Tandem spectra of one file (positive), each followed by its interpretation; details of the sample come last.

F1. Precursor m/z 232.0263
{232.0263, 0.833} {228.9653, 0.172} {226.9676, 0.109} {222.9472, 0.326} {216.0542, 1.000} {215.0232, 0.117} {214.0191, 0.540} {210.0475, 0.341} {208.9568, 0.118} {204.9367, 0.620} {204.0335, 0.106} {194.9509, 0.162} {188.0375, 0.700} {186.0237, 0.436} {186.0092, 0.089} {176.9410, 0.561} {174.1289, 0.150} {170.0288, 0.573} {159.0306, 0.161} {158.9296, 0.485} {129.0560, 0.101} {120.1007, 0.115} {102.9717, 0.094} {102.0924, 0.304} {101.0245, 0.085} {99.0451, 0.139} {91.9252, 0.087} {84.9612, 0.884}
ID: Precursor loses CO2 to 188.0375. It comes off at 64 s.

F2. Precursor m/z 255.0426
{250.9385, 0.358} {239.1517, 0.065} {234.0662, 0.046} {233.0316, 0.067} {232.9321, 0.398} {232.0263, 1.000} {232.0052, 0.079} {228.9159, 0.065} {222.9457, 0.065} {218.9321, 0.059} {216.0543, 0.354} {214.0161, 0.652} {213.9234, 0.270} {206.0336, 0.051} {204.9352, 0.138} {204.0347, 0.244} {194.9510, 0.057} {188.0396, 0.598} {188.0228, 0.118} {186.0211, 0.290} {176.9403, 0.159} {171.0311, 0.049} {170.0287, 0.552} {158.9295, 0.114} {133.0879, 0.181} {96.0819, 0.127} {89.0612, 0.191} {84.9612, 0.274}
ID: Probably not a sample metabolite as such: iron adduct ion, FeC10H14N3Na+. It comes off at 66 s.

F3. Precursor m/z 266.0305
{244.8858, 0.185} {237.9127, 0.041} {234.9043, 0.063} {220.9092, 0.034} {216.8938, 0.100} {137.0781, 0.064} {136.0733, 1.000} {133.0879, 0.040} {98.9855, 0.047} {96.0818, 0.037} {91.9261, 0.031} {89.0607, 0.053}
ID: Formula candidates: C6H13NNaO7S+ 0.10. It comes off at 66 s.

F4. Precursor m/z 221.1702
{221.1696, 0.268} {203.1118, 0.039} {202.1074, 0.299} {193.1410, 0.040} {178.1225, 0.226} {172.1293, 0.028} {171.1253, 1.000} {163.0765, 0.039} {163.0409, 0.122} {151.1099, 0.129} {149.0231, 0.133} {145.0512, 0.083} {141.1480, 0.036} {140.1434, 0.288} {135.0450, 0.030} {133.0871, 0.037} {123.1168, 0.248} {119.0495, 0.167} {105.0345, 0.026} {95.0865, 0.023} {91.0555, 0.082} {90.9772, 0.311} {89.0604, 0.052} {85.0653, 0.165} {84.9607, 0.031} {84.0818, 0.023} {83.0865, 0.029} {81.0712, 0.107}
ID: No confident match or formula. It comes off at 77 s.

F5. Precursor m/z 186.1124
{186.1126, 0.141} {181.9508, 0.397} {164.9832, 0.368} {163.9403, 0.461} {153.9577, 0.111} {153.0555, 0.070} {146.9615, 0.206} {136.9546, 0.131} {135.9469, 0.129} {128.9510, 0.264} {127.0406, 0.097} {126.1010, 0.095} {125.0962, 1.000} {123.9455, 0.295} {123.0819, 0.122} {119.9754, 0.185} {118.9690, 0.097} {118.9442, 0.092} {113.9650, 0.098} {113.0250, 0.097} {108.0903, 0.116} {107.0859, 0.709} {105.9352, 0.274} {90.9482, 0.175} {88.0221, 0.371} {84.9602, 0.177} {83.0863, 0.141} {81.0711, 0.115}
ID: Ion formula probably C9H16NO3+. Much of the strong signal is not assigned to this ion. It comes off at 78 s.

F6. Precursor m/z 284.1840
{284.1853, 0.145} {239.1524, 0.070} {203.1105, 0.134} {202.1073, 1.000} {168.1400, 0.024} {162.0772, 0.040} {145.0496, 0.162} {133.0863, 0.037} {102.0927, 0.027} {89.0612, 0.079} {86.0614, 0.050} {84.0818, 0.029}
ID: Ion formula probably C15H26NO4+. It comes off at 87 s.
Annotated peaks: 145.0496 = C6H9O4+ | 162.0772 = C6H12NO4+ | 202.1073 = C9H16NO4+ (loss of C6H10) | 284.1853 = C15H26NO4+ (precursor)

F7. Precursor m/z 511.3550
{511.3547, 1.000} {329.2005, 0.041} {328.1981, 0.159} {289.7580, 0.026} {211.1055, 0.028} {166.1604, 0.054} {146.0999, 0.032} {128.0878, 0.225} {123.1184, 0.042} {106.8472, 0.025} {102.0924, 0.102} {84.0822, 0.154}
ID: Low-mass fragments fit 166.1604 C11H20N+, 102.0924 C5H12NO+. It comes off at 92 s.

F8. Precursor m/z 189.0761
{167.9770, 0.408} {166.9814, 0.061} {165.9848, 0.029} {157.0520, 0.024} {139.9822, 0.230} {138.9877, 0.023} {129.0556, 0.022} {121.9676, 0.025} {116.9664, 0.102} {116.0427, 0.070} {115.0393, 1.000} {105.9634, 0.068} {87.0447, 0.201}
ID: Likely formula C8H12O5 ([M+H]+, ion C8H13O5+). It comes off at 96 s.
Annotated peaks: 87.0447 = C4H7O2+ | 115.0393 = C5H7O3+ (loss of C3H6O2)

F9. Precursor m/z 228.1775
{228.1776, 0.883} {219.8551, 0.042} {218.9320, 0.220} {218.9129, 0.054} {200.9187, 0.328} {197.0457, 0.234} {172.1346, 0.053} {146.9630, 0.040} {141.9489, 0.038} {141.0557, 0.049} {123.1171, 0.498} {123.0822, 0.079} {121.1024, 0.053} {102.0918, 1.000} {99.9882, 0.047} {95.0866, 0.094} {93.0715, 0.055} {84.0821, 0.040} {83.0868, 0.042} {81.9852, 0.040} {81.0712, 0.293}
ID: Low-mass fragments fit 121.1024 C9H13+, 95.0866 C7H11+. It comes off at 99 s.

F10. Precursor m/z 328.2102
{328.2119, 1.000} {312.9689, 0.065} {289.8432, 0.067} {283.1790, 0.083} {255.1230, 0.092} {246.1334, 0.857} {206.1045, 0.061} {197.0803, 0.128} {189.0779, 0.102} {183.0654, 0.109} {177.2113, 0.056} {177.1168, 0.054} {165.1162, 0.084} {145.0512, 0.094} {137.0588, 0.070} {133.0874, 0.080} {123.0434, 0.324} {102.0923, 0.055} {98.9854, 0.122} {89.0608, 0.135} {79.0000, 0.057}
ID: Low-mass fragments fit 102.0923 C5H12NO+, 89.0608 C4H9O2+. It comes off at 102 s.

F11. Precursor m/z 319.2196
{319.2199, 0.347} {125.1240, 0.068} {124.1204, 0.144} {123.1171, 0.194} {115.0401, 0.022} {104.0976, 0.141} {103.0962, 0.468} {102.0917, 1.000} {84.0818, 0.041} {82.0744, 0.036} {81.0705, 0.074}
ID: Low-mass fragments fit 102.0917 C5H12NO+, 81.0705 C6H9+. It comes off at 103 s.

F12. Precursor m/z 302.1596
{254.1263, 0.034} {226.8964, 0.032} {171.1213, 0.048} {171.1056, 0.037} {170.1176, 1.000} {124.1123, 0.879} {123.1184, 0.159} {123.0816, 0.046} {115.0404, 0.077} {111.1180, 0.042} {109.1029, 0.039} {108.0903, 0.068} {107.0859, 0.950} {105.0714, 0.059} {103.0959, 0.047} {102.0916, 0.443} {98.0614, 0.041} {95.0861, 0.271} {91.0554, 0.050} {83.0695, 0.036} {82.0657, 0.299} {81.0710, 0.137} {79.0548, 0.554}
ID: Precursor loses C5H8O4 to 170.1176. Formula candidates: C14H24NO6+ 0.82. If C14H24NO6+: main product ions: 170.1176 C9H16NO2+, 123.0816 C8H11O+, 111.1180 C8H15+, 107.0859 C8H11+, 95.0861 C7H11+, 91.0554 C7H7+, 81.0710 C6H9+, 79.0548 C6H7+. It comes off at 104 s.

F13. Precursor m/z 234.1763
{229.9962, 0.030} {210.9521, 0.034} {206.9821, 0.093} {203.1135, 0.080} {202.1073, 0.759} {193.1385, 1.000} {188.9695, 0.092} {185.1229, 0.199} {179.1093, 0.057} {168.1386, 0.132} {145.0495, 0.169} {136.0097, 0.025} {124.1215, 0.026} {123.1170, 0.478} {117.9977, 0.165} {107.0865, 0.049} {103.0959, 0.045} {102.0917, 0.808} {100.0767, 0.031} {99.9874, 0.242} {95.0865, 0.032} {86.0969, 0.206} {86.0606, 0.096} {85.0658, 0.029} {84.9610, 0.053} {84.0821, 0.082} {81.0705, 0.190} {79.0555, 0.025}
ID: Not annotated. It comes off at 106 s.

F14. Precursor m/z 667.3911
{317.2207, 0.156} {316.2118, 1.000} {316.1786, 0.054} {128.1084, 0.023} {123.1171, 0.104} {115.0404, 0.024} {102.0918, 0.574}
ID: Low-mass fragments fit 102.0918 C5H12NO+. It comes off at 107 s.

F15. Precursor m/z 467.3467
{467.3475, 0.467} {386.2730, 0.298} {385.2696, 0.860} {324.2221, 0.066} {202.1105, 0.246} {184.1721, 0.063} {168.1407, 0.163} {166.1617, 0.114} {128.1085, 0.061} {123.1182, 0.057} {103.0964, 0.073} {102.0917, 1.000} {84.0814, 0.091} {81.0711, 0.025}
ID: Ion formula probably C26H47N2O5+. This ion alone may not settle the call. It comes off at 108 s.
Annotated peaks: 84.0814 = C5H10N+ | 102.0917 = C5H12NO+ | 202.1105 = C12H14N2O+• | 385.2696 = C20H37N2O5+ (loss of C6H10) | 467.3475 = C26H47N2O5+ (precursor)

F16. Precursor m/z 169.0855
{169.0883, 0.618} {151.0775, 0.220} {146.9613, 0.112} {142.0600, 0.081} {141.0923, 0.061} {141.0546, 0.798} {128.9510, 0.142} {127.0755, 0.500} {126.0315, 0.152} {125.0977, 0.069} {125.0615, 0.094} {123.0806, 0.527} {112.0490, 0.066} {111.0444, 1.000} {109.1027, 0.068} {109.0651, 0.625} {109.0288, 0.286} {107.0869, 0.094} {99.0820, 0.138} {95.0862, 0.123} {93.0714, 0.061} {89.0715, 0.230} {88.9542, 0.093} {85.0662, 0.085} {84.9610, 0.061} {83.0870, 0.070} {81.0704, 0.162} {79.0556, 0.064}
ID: Precursor loses C2H4 to 141.0546, C2H2O to 127.0755, CH2O2 to 123.0806, C2H4O2 to 109.0651. Formula candidates: C9H13O3+ 0.90. Top candidate: [M+H]+ of C9H12O3. If C9H13O3+: peaks explained: 141.0923 C8H13O2+, 141.0546 C7H9O3+, 127.0755 C7H11O2+, 123.0806 C8H11O+, 111.0444 C6H7O2+, 109.0651 C7H9O+, 109.0288 C6H5O2+, 95.0862 C7H11+, 81.0704 C6H9+. It comes off at 109 s.

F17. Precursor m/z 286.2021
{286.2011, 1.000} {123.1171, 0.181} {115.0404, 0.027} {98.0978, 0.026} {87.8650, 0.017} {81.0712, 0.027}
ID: Ion formula probably C15H28NO4+. It comes off at 109 s.

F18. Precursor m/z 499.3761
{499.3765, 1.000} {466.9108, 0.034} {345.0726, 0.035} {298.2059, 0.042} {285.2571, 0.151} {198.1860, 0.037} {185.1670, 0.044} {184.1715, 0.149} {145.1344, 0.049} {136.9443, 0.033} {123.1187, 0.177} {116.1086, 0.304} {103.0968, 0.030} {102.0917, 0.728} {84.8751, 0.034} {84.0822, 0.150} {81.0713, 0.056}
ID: Low-mass fragments fit 145.1344 C7H17N2O+, 102.0917 C5H12NO+. It comes off at 111 s.

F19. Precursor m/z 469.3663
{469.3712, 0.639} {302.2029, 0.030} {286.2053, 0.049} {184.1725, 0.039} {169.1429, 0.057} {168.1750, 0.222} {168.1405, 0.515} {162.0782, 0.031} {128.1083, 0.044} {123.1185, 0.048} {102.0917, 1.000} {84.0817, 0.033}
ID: Low-mass fragments fit 168.1750 C11H22N+, 102.0917 C5H12NO+. It comes off at 113 s.

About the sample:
Listed for the study as a whole: Homo sapiens, environmental samples
Acquired on: Orbitrap (Q-Exactive)
Study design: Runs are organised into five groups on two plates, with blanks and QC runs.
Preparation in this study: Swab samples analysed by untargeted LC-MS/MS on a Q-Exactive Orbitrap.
Material: swab
MassIVE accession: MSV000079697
